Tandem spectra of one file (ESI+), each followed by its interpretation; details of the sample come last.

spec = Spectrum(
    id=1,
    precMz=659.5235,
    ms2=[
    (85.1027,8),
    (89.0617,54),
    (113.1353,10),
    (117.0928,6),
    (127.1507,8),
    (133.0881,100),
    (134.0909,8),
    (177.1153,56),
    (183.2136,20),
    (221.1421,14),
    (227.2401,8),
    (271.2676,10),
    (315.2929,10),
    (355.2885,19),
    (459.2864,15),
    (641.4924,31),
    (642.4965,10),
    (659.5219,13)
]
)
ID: Tentative composition C39H72NaO6+. The call may need more than this one scan. Much of the strong signal is not assigned to this ion. tR 446 s.

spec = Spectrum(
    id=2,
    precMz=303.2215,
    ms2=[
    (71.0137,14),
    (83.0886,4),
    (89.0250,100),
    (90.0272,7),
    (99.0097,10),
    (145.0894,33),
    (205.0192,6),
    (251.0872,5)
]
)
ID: Low-mass fragments fit 99.0097 C4H3O3+, 71.0137 C3H3O2+. tR 447 s.

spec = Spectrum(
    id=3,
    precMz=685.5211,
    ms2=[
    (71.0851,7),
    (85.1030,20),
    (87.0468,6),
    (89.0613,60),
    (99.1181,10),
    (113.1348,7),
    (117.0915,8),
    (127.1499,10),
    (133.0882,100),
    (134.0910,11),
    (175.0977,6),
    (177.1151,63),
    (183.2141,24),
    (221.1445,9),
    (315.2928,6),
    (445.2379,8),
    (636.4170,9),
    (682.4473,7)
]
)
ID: Low-mass fragments fit 127.1499 C9H19+, 99.1181 C7H15+, 89.0613 C4H9O2+, 85.1030 C6H13+, 71.0851 C5H11+. tR 447 s.

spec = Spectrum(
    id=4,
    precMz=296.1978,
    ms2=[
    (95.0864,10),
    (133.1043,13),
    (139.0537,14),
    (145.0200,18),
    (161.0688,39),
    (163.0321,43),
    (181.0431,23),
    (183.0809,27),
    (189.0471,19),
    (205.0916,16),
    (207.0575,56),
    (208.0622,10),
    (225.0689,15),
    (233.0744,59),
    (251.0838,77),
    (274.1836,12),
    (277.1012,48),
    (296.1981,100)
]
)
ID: Low-mass fragments fit 95.0864 C7H11+. tR 449 s.

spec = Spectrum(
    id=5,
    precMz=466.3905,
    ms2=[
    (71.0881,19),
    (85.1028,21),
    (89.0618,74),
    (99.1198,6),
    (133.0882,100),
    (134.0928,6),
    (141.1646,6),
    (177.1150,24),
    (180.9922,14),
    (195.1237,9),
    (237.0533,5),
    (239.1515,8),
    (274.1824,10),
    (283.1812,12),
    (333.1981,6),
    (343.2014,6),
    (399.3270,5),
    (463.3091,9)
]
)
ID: Low-mass fragments fit 141.1646 C10H21+, 89.0618 C4H9O2+, 85.1028 C6H13+. tR 453 s.

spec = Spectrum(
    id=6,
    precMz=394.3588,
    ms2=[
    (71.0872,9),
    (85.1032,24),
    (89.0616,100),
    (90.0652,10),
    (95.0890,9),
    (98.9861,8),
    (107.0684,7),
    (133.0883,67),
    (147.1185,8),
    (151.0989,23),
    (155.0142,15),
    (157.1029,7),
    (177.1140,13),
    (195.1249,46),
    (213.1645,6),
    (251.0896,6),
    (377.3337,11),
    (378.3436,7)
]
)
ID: Precursor loses NH3 to 377.3337. Low-mass fragments fit 89.0616 C4H9O2+, 85.1032 C6H13+, 71.0872 C5H11+. tR 453 s.

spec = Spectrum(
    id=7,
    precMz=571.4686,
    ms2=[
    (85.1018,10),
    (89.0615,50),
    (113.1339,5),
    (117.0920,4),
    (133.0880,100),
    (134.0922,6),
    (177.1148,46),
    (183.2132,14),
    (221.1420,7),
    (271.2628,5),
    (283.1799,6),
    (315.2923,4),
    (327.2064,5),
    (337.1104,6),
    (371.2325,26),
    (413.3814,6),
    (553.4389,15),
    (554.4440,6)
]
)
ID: Low-mass fragments fit 89.0615 C4H9O2+, 85.1018 C6H13+. tR 457 s.

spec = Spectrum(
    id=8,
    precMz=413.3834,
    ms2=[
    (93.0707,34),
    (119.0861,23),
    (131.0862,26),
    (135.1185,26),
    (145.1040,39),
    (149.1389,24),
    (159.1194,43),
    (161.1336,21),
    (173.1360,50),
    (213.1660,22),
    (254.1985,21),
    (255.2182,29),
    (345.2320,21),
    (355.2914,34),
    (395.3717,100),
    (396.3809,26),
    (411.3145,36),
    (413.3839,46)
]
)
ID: The ion is C29H49O+. This scan alone may not settle the call. tR 458 s.

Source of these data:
Organism or sample type: Homo sapiens
Acquired on: maXis
Preparation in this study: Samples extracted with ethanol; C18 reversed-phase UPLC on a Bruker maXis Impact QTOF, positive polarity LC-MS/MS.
Material: feces
Clinical group: healthy late preterm infant
Method: C18 RP-UPLC maXis Impact positive mode
MassIVE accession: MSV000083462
